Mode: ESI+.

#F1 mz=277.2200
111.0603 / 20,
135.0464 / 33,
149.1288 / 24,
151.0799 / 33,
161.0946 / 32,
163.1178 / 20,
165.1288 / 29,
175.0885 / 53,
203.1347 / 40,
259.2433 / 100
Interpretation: No formula scored well. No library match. Retention 23.2 min.

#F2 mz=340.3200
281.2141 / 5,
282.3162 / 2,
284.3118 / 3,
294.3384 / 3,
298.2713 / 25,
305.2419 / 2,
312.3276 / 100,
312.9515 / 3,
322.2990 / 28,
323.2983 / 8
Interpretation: Best ion formula, uncertain: C21H42NO2+. Retention 23.5 min.

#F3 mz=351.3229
95.0855 / 1,
109.1011 / 1,
123.1167 / 1,
127.0724 / 26,
239.1973 / 40 <C11H23N6+ (C8H16 lost)>,
351.3223 / 100 <C19H39N6+ (precursor)>
Interpretation: Ion C19H39N6+, likely [M+H]+ of C19H38N6; structure open. (p = 0.80). Retention 23.7 min.
Possible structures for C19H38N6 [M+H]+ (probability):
  CC(C)(C)CC(C)(C)Nc1nc(N)nc(NC(C)(C)CC(C)(C)C)n1 (in silico): 18%
  other: 82%

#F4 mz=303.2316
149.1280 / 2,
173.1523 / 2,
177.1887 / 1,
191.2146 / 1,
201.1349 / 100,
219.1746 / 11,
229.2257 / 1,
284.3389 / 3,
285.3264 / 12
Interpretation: Composition C20H31O2+; not identified further. This scan alone may not settle the call. Much of the strong signal is not assigned to this ion. Retention 23.8 min.

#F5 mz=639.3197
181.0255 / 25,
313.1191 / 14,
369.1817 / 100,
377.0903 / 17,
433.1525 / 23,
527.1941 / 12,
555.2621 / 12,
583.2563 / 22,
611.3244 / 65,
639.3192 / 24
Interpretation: Losses from the precursor: CO to 611.3244, C4H8 to 583.2563. Ranked ion formulas (unconfirmed): C33H53O8P2+ (score 0.44, explains 100%). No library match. Retention 23.9 min.

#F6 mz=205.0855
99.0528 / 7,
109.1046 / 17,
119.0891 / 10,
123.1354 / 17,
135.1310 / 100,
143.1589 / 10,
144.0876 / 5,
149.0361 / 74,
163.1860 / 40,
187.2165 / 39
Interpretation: Composition C12H13O3+; not identified further. This scan alone may not settle the call. Much of the strong signal is not assigned to this ion. Retention 23.9 min.

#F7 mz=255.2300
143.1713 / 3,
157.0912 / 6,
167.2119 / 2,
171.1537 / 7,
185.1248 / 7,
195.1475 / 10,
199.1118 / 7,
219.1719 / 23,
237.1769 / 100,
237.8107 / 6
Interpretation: Best ion formula, uncertain: C16H31O2+. This scan alone may not settle the call. Much of the strong signal is not assigned to this ion. Retention 24.3 min.

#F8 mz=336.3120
112.0615 / 25,
224.1861 / 32 <C11H22N5+ (C8H16 lost)>,
336.3111 / 100 <C19H38N5+ (precursor)>
Interpretation: Tentatively CC(C)(C)CC(C)(C)Nc1ncnc(NC(C)(C)CC(C)(C)C)n1 (C19H37N5, [M+H]+). Likely class: Triazines. (p = 0.51). Retention 24.6 min.
Possible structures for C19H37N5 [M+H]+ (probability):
  CC(C)(C)CC(C)(C)Nc1ncnc(NC(C)(C)CC(C)(C)C)n1: 51%
  2-N,4-N-bis(2-ethylhexyl)-1,3,5-triazine-2,4-diamine, CCCCC(CC)CNc1ncnc(NCC(CC)CCCC)n1: 6%
  CCC(C)(C)C(C)(C)Nc1ncnc(NC(C)(C)C(C)(C)CC)n1: 3%
  other: 40%

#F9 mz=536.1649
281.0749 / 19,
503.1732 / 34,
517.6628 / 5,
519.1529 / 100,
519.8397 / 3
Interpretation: Reads as siloxane background ion. This scan alone may not settle the call. (p = 0.93). Retention 24.6 min.

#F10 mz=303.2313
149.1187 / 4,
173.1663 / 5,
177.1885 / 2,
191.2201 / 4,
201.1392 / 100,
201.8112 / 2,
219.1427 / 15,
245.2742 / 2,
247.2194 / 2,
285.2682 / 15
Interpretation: Composition C20H31O2+; not identified further. This scan alone may not settle the call. Much of the strong signal is not assigned to this ion. Retention 24.8 min.

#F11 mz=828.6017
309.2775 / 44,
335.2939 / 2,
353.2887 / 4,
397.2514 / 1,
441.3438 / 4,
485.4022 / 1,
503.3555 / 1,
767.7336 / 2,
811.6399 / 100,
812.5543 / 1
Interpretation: Composition C42H86NO14+; not identified further. This scan alone may not settle the call. Much of the strong signal is not assigned to this ion. Retention 24.9 min.

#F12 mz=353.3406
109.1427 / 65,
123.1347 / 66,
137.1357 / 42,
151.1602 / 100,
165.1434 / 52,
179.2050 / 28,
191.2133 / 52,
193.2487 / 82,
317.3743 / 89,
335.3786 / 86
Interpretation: Composition C23H45O2+; not identified further. This scan alone may not settle the call. Much of the strong signal is not assigned to this ion. Retention 25.1 min.

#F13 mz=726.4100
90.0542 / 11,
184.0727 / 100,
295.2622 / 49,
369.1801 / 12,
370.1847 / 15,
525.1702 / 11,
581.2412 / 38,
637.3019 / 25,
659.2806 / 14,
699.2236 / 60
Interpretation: Low-mass fragments fit 90.0542 C3H8NO2+. No formula scored well. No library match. Retention 25.1 min.

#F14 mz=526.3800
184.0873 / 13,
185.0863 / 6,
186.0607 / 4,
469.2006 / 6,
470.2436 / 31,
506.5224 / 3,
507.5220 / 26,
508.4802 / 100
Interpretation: Best ion formula, uncertain: C26H55NO7P+. What was isolated is the M+2 isotope of that ion. Retention 25.4 min.

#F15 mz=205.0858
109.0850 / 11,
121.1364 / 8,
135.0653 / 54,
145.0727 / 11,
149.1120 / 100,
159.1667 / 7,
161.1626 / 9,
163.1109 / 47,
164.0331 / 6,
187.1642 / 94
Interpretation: Composition C12H13O3+; not identified further. This scan alone may not settle the call. Much of the strong signal is not assigned to this ion. Retention 25.5 min.

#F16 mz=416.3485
95.0852 / 6 <C7H11+>,
109.1007 / 9 <C8H13+>,
119.0851 / 7 <C9H11+>,
122.0960 / 5 <C8H12N+>,
149.0588 / 6,
283.2610 / 15 <C18H35O2+ (C7H12NNa lost)>,
297.2776 / 100 <C19H37O2+ (C6H10NNa lost)>,
345.9760 / 7,
398.3029 / 4,
416.3514 / 46 <C25H47NNaO2+ (precursor)>
Interpretation: Best ion formula, uncertain: C25H47NNaO2+. Another ion of the same compound would help confirm this. (p = 0.53). Retention 25.5 min.

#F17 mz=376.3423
95.0853 / 13 <C7H11+>,
97.1010 / 18 <C7H13+>,
109.1011 / 12 <C8H13+>,
111.1166 / 25 <C8H15+>,
113.0594 / 90 <C6H9O2+>,
118.1222 / 16,
123.1167 / 12 <C9H15+>,
131.0698 / 100 <C6H11O3+>,
293.1851 / 23,
302.1849 / 21
Interpretation: Best ion formula, uncertain: C21H46NO4+. (p = 0.66). Retention 25.5 min.
Possible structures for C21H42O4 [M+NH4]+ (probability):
  2-methyl-6-[(2R)-pentadecan-2-yl]oxyoxane-3,5-diol, CCCCCCCCCCCCCC(C)OC1OC(C)C(O)CC1O: 32%
  other: 68%

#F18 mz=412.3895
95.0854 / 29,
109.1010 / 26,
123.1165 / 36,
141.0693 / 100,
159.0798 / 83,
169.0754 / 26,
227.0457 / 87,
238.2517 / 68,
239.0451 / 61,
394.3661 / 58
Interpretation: Low-mass fragments fit 141.0693 C11H9+, 123.1165 C9H15+, 109.1010 C8H13+, 95.0854 C7H11+. No formula scored well. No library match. Retention 25.5 min.

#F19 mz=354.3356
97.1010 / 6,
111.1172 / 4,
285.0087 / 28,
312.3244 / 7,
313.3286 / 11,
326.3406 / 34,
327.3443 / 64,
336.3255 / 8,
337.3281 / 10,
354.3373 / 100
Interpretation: Best ion formula, uncertain: C22H44NO2+. This scan alone may not settle the call. Retention 25.7 min.

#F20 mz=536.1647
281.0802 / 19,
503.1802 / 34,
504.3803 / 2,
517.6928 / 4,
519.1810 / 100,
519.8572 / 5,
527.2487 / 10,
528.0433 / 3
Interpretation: Reads as siloxane background ion. This scan alone may not settle the call. (p = 0.93). Retention 25.7 min.

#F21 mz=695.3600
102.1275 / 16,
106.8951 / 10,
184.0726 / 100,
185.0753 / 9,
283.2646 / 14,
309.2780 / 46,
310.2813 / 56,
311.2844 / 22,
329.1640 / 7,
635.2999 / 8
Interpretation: Low-mass fragments fit 102.1275 C6H16N+. No formula scored well. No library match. Retention 25.8 min.

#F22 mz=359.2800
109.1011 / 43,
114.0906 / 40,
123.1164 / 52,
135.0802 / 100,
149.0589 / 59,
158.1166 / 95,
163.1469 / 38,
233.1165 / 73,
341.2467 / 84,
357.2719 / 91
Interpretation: Low-mass fragments fit 123.1164 C9H15+, 109.1011 C8H13+. No formula scored well. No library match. Retention 25.9 min.

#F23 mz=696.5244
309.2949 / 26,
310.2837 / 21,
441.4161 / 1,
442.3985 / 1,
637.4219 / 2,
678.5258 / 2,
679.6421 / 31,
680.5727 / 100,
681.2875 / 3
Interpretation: Composition C36H74NO11+; not identified further. This scan alone may not settle the call. Much of the strong signal is not assigned to this ion. Retention 25.9 min.

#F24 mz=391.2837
97.1011 / 18 <C7H13+>,
109.1010 / 27 <C8H13+>,
111.1168 / 14 <C8H15+>,
123.1166 / 23 <C9H15+>,
133.0856 / 100,
137.1319 / 14 <C10H17+>,
140.1429 / 33,
151.0960 / 15 <C6H15O4+>,
177.1114 / 17,
195.1223 / 45
Interpretation: Ion C24H39O4+, likely [M+H]+ of C24H38O4; structure open. (p = 0.77). Retention 26.0 min.

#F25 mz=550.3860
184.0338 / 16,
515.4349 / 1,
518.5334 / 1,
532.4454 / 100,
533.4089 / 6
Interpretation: Composition C28H57NO7P+; not identified further. This scan alone may not settle the call. Much of the strong signal is not assigned to this ion. Retention 26.1 min.

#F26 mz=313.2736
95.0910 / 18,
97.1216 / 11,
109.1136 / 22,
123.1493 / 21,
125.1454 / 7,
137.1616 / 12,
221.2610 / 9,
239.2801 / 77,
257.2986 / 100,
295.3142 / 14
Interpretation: Composition C19H37O3+; not identified further. This scan alone may not settle the call. Much of the strong signal is not assigned to this ion. Retention 26.4 min.

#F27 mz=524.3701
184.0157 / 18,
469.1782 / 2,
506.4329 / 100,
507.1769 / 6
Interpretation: Composition C26H55NO7P+; not identified further. Much of the strong signal is not assigned to this ion. Retention 26.4 min.

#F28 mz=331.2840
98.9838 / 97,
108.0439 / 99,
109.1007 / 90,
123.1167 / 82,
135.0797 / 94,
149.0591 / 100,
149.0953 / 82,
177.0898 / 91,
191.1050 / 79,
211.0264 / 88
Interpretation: Ion C19H39O4+, likely [M+H]+ of C19H38O4; structure open. Retention 26.4 min.

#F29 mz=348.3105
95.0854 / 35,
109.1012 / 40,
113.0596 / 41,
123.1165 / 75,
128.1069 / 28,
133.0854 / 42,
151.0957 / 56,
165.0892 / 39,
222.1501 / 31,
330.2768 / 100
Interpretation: Ranked ion formulas (unconfirmed): C19H42NO4+ (score 0.67, explains 74%). Under C19H42NO4+: assigned ions: 151.0957 C6H15O4+, 123.1165 C9H15+, 113.0596 C6H9O2+, 109.1012 C8H13+, 95.0854 C7H11+. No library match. Retention 26.5 min.

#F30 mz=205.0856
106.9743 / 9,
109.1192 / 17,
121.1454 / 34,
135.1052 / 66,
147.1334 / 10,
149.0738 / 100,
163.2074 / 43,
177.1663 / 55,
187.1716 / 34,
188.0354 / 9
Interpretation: Composition C12H13O3+; not identified further. This scan alone may not settle the call. Much of the strong signal is not assigned to this ion. Retention 26.5 min.

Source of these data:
Organism: Homo sapiens
Instrument: LTQ Orbitrap Velos
Run details: method: lipidomics LC-MS/MS, HSST3 column, positive mode; material: primary lung fibroblasts; treatment: icMERS-CoV infection; time: 24 h
Dataset: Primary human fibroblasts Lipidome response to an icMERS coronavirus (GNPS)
